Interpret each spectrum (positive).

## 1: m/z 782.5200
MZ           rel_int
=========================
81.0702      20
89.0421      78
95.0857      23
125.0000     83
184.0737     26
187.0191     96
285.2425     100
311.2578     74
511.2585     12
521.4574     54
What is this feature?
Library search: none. Formula: undetermined. Fragments with one fitting formula: 95.0857 C7H11+, 81.0702 C6H9+. Elutes at 10.5 min.

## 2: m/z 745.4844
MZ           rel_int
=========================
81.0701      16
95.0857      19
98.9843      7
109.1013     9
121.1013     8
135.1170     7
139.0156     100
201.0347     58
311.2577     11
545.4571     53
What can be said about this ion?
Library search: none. Formula: undetermined. Fragments with one fitting formula: 135.1170 C10H15+, 121.1013 C9H13+, 109.1013 C8H13+, 95.0857 C7H11+, 81.0701 C6H9+. Elutes at 10.9 min.

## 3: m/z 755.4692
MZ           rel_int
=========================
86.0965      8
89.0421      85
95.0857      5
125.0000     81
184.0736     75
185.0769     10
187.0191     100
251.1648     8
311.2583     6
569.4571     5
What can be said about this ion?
Tentatively the lipid PC 32:6;O2 (C40H68NO10P, [M+H]+). What was isolated is the M+1 isotope of that ion. Confidence 0.56. Elutes at 11.0 min.

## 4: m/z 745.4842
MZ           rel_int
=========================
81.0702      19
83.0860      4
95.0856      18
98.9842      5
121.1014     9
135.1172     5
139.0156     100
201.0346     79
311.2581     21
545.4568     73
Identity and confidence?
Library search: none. Formula: undetermined. Fragments with one fitting formula: 121.1014 C9H13+, 95.0856 C7H11+, 81.0702 C6H9+. Elutes at 11.4 min.

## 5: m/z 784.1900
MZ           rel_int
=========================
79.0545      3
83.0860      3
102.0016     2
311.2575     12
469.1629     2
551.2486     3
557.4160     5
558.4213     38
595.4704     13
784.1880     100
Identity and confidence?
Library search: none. Formula: undetermined. Fragments with one fitting formula: 83.0860 C6H11+, 79.0545 C6H7+. Elutes at 12.7 min.

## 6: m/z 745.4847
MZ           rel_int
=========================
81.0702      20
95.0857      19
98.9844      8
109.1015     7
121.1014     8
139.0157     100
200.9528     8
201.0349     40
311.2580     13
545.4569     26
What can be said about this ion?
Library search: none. Formula: undetermined. Fragments with one fitting formula: 121.1014 C9H13+, 109.1015 C8H13+, 95.0857 C7H11+, 81.0702 C6H9+. Elutes at 13.1 min.

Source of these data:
Organism or sample type: Pseudo-nitzschia galaxiae
Mass spectrometer: Q-Exactive
Preparation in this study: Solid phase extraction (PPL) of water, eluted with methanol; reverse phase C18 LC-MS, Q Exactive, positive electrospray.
This injection: material: culture dissolved organic matter; extract: unfiltered
Project: Pseudonitzschia Metabolomes
